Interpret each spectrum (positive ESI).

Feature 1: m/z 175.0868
75.025 13
81.044 62 C4H5N2+ (C6H6O lost)
84.082 27
91.055 17
95.064 13
105.032 16
106.065 15 C7H8N+ (C3H3NO lost)
107.051 21
114.036 16
115.055 54 C9H7+ (CH4N2O lost)
117.059 20
118.067 56
119.068 25
121.012 12
128.050 29 C9H6N+ (CH5NO lost)
130.038 13
130.066 63 C9H8N+ (CH3NO lost)
132.044 63 C8H6NO+ (C2H5N lost)
132.081 366 C9H10N+ (HNCO lost)
133.081 15
136.054 32
137.066 15
140.085 13
144.109 21
145.073 21
146.062 103
147.093 363
148.084 22
148.097 29
150.970 17
157.078 89
158.061 117 C10H8NO+ (NH3 lost)
161.048 14
175.087 999 C10H11N2O+ (precursor)
ID: Ion C10H11N2O+, likely [M+H]+ of C10H10N2O; structure open. A better scan would help confirm this. Eluted at 2.1 min.
Chance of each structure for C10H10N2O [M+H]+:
  0.08 1,3-dihydro-5-methyl-2h-1,4-benzodiazepen-2-one, CC1=NCC(O)=Nc2ccccc21
  0.03 edaravone, Cc1cc(=O)n(-c2ccccc2)[nH]1
  0.03 5-ethenyl-3,4-dihydro-2H-2,7-naphthyridin-1-one, C=Cc1cncc2c1CCNC2=O
  0.86 none of these

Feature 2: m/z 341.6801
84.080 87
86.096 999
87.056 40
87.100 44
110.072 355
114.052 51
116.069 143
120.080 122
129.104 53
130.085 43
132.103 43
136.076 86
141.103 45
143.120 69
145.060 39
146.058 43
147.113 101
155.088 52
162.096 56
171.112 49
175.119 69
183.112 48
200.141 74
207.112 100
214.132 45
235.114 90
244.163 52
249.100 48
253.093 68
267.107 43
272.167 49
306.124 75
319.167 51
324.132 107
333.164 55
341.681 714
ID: Low-mass fragments fit 120.080 C8H10N+, 86.096 C5H12N+, 84.080 C5H10N+. Eluted at 2.2 min.

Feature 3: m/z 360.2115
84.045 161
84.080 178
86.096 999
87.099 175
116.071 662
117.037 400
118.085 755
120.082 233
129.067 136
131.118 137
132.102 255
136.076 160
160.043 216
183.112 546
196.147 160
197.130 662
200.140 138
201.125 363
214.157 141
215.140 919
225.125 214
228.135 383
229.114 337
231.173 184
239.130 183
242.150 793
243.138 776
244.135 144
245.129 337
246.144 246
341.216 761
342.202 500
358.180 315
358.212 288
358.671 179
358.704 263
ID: Formula candidates: C16H30N3O6+ 0.08. Mass differences fit H2O to 342.202. Low-mass fragments fit 136.076 C8H10NO+, 132.102 C6H14NO2+, 131.118 C6H15N2O+, 116.071 C5H10NO2+, 86.096 C5H12N+, 84.045 C4H6NO+. Eluted at 2.2 min.

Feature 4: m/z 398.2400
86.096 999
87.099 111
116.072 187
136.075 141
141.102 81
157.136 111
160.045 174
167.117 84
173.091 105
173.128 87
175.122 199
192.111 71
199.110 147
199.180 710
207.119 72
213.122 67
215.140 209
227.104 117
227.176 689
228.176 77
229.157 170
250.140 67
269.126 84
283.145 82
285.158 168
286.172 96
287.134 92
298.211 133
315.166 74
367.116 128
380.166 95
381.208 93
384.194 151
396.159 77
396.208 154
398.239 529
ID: Low-mass fragments fit 173.091 C7H13N2O3+, 141.102 C7H13N2O+, 86.096 C5H12N+. Eluted at 2.2 min.

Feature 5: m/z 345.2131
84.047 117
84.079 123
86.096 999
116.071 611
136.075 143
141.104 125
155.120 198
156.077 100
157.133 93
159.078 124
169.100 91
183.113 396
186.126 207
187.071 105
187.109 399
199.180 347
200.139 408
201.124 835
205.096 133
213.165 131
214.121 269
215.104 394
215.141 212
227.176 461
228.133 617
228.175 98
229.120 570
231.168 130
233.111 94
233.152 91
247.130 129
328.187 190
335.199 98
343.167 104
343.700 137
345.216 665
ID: Formula candidates: C15H29N4O5+ 0.80. If right, neutral C15H28N4O5, [M+H]+. If C15H29N4O5+: assigned ions: 328.187 C15H26N3O5+, 247.130 C10H19N2O5+, 228.133 C10H18N3O3+, 227.176 C12H23N2O2+, 201.124 C9H17N2O3+, 200.139 C9H18N3O2+, 199.180 C11H23N2O+, 187.071 C7H11N2O4+, 183.113 C9H15N2O2+, 157.133 C8H17N2O+, 156.077 C6H10N3O2+, 116.071 C5H10NO2+, 86.096 C5H12N+. Mass differences fit NH3 to 328.187. Eluted at 2.2 min.

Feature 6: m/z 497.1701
86.097 52 C5H12N+
106.066 265 C7H8N+
120.079 43
128.053 113 C6H10NS+
130.049 67
130.068 37
134.060 85 C8H8NO+
136.073 50
147.094 90
151.087 137 C8H11N2O+
160.045 67
174.059 299 C7H12NO2S+
175.087 191 C10H11N2O+
189.070 117
191.085 165
213.087 40
217.096 43
245.092 40
261.107 62
262.097 38
263.100 60
279.115 90 C14H19N2O2S+
280.145 40
307.111 311 C15H19N2O3S+ (C6H10N2O5 lost)
309.112 38
324.138 999 C15H22N3O3S+ (C6H7NO5 lost)
325.142 112
326.135 51 C14H20N3O6+ (C7H9NO2S lost)
388.199 38
435.172 50 C20H27N4O5S+ (CH2O3 lost)
453.180 701 C20H29N4O6S+ (CO2 lost)
454.182 127
455.181 41
494.237 45
495.252 62
497.170 160 C21H29N4O8S+ (precursor)
ID: Ion C21H29N4O8S+, likely [M+H]+ of C21H28N4O8S; structure open. Class: Carboxylic acids and derivatives. Eluted at 2.2 min.
Chance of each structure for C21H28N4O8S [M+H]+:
  0.15 CC1(C)SC(C(NC(=O)C(NC(=O)CCC(N)C(=O)O)c2ccccc2)C(=O)O)NC1C(=O)O (in silico)
  0.85 none of these

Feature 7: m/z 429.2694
86.096 266 C5H12N+
116.071 283 C5H10NO2+
120.081 44 C8H10N+
136.075 71 C8H10NO+
150.079 159 C8H10N2O+•
156.080 44 C11H10N+
167.156 75
183.152 60
195.151 76
197.132 44 C15H17+
199.107 55 C9H15N2O3+
201.122 42 C9H17N2O3+
203.070 66 C12H11O3+
203.103 430 C8H15N2O4+
211.143 40
213.123 60 C10H17N2O3+
213.162 121
215.140 299 C10H19N2O3+
217.118 230 C9H17N2O4+
217.152 44
227.176 56 C12H23N2O2+
229.155 87 C11H21N2O3+
244.173 45
286.213 41 C14H28N3O3+ (C6H9NO3 lost)
295.114 81
297.155 42 C13H21N4O4+ (C7H16O2 lost)
314.171 71 C14H24N3O5+ (C6H13NO lost)
314.209 116
315.169 128 C18H23N2O3+ (C2H14N2O3 lost)
316.148 99
316.190 45 C19H26NO3+ (CH11N3O3 lost)
426.732 51
427.216 65
427.251 200
427.741 74
429.271 999 C20H37N4O6+ (precursor)
ID: Best ion formula, uncertain: C20H37N4O6+. A better scan would help confirm this. Eluted at 2.2 min.

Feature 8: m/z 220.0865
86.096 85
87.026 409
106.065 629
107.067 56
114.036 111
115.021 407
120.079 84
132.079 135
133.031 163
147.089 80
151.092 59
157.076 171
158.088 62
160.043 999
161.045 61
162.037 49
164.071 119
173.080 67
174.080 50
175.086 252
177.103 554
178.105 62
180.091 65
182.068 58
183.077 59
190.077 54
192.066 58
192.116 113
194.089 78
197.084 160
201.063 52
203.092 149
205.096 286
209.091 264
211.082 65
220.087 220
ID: No confident match or formula. Eluted at 2.2 min.

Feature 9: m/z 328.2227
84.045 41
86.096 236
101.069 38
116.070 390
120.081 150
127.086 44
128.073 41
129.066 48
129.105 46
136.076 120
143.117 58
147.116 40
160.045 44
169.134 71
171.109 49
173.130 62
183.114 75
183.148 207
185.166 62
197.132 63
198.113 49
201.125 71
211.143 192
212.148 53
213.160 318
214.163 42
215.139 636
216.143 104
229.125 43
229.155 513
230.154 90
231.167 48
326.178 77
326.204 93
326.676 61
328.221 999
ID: Formula candidates: C16H30N3O4+ 0.41. Low-mass fragments fit 169.134 C9H17N2O+, 129.066 C5H9N2O2+, 120.081 C8H10N+, 116.070 C5H10NO2+, 86.096 C5H12N+, 84.045 C4H6NO+. Eluted at 2.3 min.

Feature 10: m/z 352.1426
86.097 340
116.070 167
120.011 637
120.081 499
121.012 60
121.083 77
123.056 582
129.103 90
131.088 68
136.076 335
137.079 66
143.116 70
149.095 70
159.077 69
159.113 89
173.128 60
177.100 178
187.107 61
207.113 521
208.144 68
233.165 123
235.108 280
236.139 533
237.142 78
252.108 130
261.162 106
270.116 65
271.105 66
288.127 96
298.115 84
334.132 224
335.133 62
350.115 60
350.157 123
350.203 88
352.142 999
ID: Best ion formula, uncertain: C14H26NO7S+. A better scan would help confirm this. Eluted at 2.3 min.

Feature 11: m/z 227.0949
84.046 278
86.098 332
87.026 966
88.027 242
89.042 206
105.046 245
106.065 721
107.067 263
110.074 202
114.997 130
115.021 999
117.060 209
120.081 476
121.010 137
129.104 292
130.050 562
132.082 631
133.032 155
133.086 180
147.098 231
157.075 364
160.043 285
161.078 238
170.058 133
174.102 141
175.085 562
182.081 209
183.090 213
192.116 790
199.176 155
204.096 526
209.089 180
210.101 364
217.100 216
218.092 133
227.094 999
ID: Low-mass fragments fit 120.081 C8H10N+, 106.065 C7H8N+. Eluted at 2.3 min.

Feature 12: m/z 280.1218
84.081 46 C5H10N+ (C6H12O5S lost)
86.096 175 C5H12N+ (C6H10O5S lost)
110.069 37
116.069 38
120.011 238 C3H6NO2S+ (C8H16O3 lost)
120.081 999 C8H10N+ (C3H12O5S lost)
121.015 40
121.084 92
122.010 22
129.102 72
130.087 63 C6H12NO2+ (C5H10O3S lost)
132.103 43 C6H14NO2+ (C5H8O3S lost)
134.081 20
136.078 57
147.114 30
158.096 35
173.128 33
175.120 80
201.125 20
208.119 20
211.144 21
212.141 21
233.163 59
234.117 23
244.098 119
245.093 28
260.193 25
262.109 57
267.137 24
278.188 20
280.123 182 C11H22NO5S+ (precursor)
ID: Ion C11H22NO5S+, likely [M+H]+ of C11H21NO5S; structure open. Class: Carboxylic acids and derivatives. A better scan would help confirm this. Eluted at 2.4 min.
Chance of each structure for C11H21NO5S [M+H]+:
  0.12 CCCCCC(O)C(SCC(N)C(=O)O)C(=O)O (in silico)
  0.88 none of these

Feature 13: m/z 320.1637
84.044 184 C4H6NO+
84.082 186 C5H10N+
86.096 999 C5H12N+
104.052 489
116.070 395 C5H10NO2+
120.081 635 C8H10N+
132.102 122 C6H14NO2+ (C7H12N2O2S lost)
136.076 147 C8H10NO+ (C5H16N2O3S lost)
143.085 89 C11H11+ (C2H15N3O4S lost)
143.116 285
147.117 135 C11H15+ (C2H11N3O4S lost)
158.091 100 C6H12N3O2+ (C7H14O2S lost)
159.093 95
160.044 176
171.081 93 C12H11O+ (CH15N3O3S lost)
173.130 122
175.088 90
175.121 98
177.106 130 C7H17N2OS+ (C6H9NO3 lost)
183.114 118
185.165 105 C10H21N2O+ (C3H5NO3S lost)
187.149 105
189.070 262 C7H13N2O2S+ (C6H13NO2 lost)
189.122 287
201.123 424 C9H17N2O3+ (C4H9NOS lost)
205.098 280 C11H13N2O2+ (C2H13NO2S lost)
226.146 96
229.116 278
290.163 98
294.155 92
301.175 109
302.156 112
303.134 108
303.177 328
318.199 178
320.163 772 C13H26N3O4S+ (precursor)
ID: Best ion formula, uncertain: C13H26N3O4S+. Eluted at 2.4 min.
Chance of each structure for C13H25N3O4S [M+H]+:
  0.07 Met-Gly-Ile, CCC(C)C(NC(=O)CNC(=O)C(N)CCSC)C(=O)O
  0.05 Met-Gly-Leu, CSCCC(N)C(=O)NCC(=O)NC(CC(C)C)C(=O)O
  0.04 Met-Leu-Gly, CSCCC(N)C(=O)NC(CC(C)C)C(=O)NCC(=O)O
  0.03 Gly-Met-Leu, CSCCC(NC(=O)CN)C(=O)NC(CC(C)C)C(=O)O
  0.81 none of these

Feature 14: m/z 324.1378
84.045 116 C4H6NO+
84.080 144 C5H10N+
86.096 999 C5H12N+
87.098 101
102.057 90
116.072 198 C5H10NO2+
120.080 508 C8H10N+
128.053 198 C6H10NS+ (C9H12N2O3 lost)
129.102 390 C6H13N2O+ (C9H9NO2S lost)
130.086 127 C6H12NO2+ (C9H10N2OS lost)
136.076 150 C8H10NO+ (C7H12N2O2S lost)
147.114 281
151.123 87 C9H15N2+ (C6H7NO3S lost)
157.134 142 C8H17N2O+ (C7H5NO2S lost)
160.043 209 C6H10NO2S+ (C9H12N2O lost)
174.058 101 C7H12NO2S+ (C8H10N2O lost)
175.084 134
175.120 116
177.104 164
189.075 126
196.144 84 C10H18N3O+ (C5H4O2S lost)
201.123 370 C9H17N2O3+ (C6H5NS lost)
202.132 85
205.097 126 C11H13N2O2+ (C4H9NOS lost)
211.142 97
213.158 104
229.117 180
263.137 86
279.118 139 C14H19N2O2S+ (CH3NO lost)
303.147 77
303.177 204
307.107 84
316.672 123
322.135 100
322.178 380
324.139 681 C15H22N3O3S+ (precursor)
ID: Best ion formula, uncertain: C15H22N3O3S+. A better scan would help confirm this. Eluted at 2.4 min.
Chance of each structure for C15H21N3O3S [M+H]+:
  0.23 CC1(C)SC(CNC(=O)C(N)c2ccccc2)NC1C(=O)O
  0.05 CC1(C)SC(C(N)C(=O)NCc2ccccc2)NC1C(=O)O
  0.72 none of these

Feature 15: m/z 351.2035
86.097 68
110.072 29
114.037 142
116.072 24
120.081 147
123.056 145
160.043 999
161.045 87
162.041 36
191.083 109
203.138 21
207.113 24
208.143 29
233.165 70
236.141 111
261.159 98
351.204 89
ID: Best ion formula, uncertain: C17H27N4O4+. A better scan would help confirm this. Some main peaks are unassigned, so the spectrum may be mixed. Eluted at 2.4 min.

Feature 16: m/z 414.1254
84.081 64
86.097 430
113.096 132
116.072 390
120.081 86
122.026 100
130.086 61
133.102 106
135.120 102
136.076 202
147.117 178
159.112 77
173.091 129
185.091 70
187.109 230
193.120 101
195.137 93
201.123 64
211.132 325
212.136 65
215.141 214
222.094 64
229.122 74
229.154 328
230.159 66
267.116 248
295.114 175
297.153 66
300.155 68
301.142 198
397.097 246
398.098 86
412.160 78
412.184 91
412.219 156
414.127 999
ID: Low-mass fragments fit 173.091 C7H13N2O3+, 147.117 C11H15+, 136.076 C8H10NO+, 133.102 C10H13+, 120.081 C8H10N+, 86.097 C5H12N+, 84.081 C5H10N+. Eluted at 2.5 min.

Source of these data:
Sample origin: Mus musculus
Mass spectrometer: maXis
Preparation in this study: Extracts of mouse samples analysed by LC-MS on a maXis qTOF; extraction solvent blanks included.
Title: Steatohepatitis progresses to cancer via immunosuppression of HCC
Tags: HCC, NAFLD, NASH
Accession: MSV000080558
